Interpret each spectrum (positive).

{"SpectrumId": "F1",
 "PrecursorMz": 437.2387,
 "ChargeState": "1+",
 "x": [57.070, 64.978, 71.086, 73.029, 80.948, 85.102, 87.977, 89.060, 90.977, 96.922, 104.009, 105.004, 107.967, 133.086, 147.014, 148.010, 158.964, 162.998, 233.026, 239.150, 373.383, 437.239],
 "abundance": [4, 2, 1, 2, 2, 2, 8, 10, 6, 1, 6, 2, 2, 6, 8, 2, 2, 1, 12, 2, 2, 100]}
[M+Na]+ of C18H38O10, probably Nonaethylene glycol, OCCOCCOCCOCCOCCOCCOCCOCCOCCO. Another ion of the same compound would help confirm this. (p = 0.79). RT = 459 s.
Peak assignments: 57.070 = C4H9+ | 71.086 = C5H11+ | 73.029 = C3H5O2+ | 85.102 = C6H13+ | 89.060 = C4H9O2+ (*CCOCCO) | 239.150 = C10H23O6+ (*OCCOCCOCCOCCOCCO) | 437.239 = C18H38NaO10+ precursor

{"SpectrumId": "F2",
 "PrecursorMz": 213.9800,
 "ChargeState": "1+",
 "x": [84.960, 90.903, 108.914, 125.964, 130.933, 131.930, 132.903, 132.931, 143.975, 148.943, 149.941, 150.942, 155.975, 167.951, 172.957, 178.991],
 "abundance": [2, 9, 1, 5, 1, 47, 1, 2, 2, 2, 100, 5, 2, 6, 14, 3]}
Likely inorganic or metal-containing ion. (p = 0.80). RT = 466 s

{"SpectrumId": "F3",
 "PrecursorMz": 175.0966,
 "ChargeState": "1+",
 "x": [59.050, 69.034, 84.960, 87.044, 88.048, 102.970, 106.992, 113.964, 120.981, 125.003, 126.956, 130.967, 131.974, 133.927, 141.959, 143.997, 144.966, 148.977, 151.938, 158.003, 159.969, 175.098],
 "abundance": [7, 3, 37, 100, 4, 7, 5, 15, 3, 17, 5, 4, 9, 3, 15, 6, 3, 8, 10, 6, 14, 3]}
Ion formula probably C8H15O4+. Some main peaks are unassigned, so the spectrum may be mixed. RT = 474 s

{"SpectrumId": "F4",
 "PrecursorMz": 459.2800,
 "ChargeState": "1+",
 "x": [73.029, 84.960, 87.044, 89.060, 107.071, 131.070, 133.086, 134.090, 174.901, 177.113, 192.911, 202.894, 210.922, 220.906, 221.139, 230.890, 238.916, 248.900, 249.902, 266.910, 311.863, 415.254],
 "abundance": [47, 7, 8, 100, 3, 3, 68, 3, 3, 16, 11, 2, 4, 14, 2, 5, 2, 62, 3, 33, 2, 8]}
[M+H]+ of C20H42O11; probably decaethylene glycol, OCCOCCOCCOCCOCCOCCOCCOCCOCCOCCO or a near isomer. Likely class: Organooxygen compounds. (p = 0.83). RT = 476 s.
Chance of each structure for C20H42O11 [M+H]+: 0.43 decaethylene glycol, OCCOCCOCCOCCOCCOCCOCCOCCOCCOCCO | 0.57 other
Peak assignments: 73.029 = C3H5O2+ | 87.044 = C4H7O2+ | 89.060 = C4H9O2+ | 177.113 = C8H17O4+ | 415.254 = C18H39O10+ loss of C2H4O

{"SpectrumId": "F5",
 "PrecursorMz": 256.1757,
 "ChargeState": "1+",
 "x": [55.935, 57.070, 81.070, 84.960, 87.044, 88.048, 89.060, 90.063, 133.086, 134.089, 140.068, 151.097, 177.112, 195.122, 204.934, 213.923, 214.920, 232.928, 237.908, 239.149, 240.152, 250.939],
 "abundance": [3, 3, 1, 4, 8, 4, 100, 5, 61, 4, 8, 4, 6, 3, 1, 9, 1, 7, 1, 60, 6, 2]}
[M+NH4]+ of C10H22O6, probably pentaethylene glycol, OCCOCCOCCOCCOCCO. Likely class: Organooxygen compounds. (p = 0.89). RT = 505 s.
Chance of each structure for C10H22O6 [M+NH4]+: 0.89 pentaethylene glycol, OCCOCCOCCOCCOCCO | 0.11 other
Peak assignments: 87.044 = C4H7O2+ | 89.060 = C4H9O2+ (*CCOCCO) | 177.112 = C8H17O4+ (*CCOCCOCCOCCO) | 239.149 = C10H23O6+ loss of NH3

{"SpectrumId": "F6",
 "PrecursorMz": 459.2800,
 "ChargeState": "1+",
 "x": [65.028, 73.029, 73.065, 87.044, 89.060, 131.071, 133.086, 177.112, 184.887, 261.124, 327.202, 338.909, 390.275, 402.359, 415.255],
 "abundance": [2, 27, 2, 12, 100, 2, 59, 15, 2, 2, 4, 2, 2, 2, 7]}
[M+H]+ of C20H42O11; probably decaethylene glycol, OCCOCCOCCOCCOCCOCCOCCOCCOCCOCCO or a near isomer. Likely class: Organooxygen compounds. (p = 0.88). RT = 507 s.
Chance of each structure for C20H42O11 [M+H]+: 0.45 decaethylene glycol, OCCOCCOCCOCCOCCOCCOCCOCCOCCOCCO | 0.55 other
Peak assignments: 73.029 = C3H5O2+ | 87.044 = C4H7O2+ | 89.060 = C4H9O2+ | 177.112 = C8H17O4+ | 415.255 = C18H39O10+ loss of C2H4O

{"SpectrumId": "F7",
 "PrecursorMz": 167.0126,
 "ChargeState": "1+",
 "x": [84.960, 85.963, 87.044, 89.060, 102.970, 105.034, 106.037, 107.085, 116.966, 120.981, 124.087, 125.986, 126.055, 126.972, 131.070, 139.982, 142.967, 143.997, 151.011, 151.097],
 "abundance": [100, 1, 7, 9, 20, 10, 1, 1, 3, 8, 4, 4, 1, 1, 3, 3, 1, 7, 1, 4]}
Likely inorganic or metal-containing ion. (p = 0.80). RT = 507 s

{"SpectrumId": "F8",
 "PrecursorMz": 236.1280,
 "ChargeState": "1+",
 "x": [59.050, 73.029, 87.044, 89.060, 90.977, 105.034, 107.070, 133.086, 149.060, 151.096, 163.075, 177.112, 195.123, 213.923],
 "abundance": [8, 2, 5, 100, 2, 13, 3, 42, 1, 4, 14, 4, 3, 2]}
Ion formula probably C13H18NO3+. (p = 0.88). RT = 512 s.
Peak assignments: 59.050 = C3H7O+ | 87.044 = C4H7O2+ | 105.034 = C7H5O+ | 163.075 = C10H11O2+ loss of C3H7NO

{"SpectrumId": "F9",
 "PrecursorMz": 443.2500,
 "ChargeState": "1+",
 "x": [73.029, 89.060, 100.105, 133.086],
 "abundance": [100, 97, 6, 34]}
Likely formula C19H38O11 ([M+H]+, ion C19H39O11+). (p = 0.76). RT = 515 s.
Chance of each structure for C19H38O11 [M+H]+: 0.17 O=COCCOCCOCCOCCOCCOCCOCCOCCOCCO (in silico) | 0.05 O=C(O)CCOCCOCCOCCOCCOCCOCCOCCOCCO | 0.78 other
Peak assignments: 73.029 = C3H5O2+ | 89.060 = C4H9O2+

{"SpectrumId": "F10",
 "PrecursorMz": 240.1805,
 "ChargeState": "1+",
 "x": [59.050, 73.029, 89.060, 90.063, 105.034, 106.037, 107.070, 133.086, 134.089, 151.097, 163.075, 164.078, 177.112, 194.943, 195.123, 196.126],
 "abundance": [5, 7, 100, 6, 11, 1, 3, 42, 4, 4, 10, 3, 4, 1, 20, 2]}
[M+NH4]+ of C10H22O5; a weak lead is 3,6,9,12-Tetraoxatetradecan-1-ol, CCOCCOCCOCCOCCO or something close to it. Likely class: Organooxygen compounds. (p = 0.52). RT = 533 s.
Chance of each structure for C10H22O5 [M+NH4]+: 0.44 3,6,9,12-Tetraoxatetradecan-1-ol, CCOCCOCCOCCOCCO | 0.56 other
Peak assignments: 59.050 = C3H7O+ | 73.029 = C3H5O2+ | 89.060 = C4H9O2+ | 177.112 = C8H17O4+ loss of C2H9NO | 195.123 = C8H19O5+ loss of C2H7N

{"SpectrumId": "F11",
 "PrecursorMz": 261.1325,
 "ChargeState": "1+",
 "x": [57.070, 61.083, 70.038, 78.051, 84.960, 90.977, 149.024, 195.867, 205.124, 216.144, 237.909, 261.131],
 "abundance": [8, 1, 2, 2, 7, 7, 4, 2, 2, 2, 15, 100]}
Ion formula probably C10H22NaO6+. Another ion of the same compound would help confirm this. RT = 535 s

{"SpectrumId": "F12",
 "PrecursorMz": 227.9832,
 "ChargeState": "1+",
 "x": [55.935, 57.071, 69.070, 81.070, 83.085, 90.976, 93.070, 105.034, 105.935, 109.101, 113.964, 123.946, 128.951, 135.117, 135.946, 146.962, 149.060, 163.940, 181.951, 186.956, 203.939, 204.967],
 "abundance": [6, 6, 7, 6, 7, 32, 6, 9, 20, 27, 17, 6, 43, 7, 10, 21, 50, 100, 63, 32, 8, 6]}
Likely inorganic or metal-containing ion. (p = 0.80). RT = 540 s

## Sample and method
Species: Homo sapiens
Mass spectrometer: Q Exactive
Time: day 6
Extract: ethanol-water (9:1)
Material: feces
Method: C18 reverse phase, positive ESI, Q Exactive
